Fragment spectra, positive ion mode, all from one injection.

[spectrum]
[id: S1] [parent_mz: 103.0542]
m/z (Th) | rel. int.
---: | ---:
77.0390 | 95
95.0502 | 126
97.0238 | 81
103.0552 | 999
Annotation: Tentative composition C8H7+. Observed at 0.7 min.

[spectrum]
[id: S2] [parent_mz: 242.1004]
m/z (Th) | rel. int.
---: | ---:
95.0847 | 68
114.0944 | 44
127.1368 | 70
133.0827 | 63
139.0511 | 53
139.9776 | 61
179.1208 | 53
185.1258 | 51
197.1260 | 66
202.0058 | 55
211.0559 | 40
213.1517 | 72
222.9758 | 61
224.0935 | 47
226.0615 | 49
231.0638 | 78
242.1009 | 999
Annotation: The ion is C9H17NNaO5+. A better scan would help confirm this. Observed at 0.9 min.

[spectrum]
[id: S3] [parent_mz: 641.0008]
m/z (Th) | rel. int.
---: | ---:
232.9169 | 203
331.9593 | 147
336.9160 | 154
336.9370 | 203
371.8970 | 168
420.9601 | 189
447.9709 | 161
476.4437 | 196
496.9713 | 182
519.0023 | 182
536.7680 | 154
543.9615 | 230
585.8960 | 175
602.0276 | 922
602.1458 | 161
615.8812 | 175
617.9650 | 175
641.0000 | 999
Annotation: Likely inorganic or metal-containing ion. Confidence 0.65. Observed at 1.1 min.

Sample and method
Sample origin: Homo sapiens
MS platform: maXis
Study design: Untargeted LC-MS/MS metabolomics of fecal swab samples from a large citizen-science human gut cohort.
Clinical group: unhealthy (not otherwise specified)
Extract: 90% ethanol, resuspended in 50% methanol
Material: feces
Project: AmericanGut3K dataset
Accession: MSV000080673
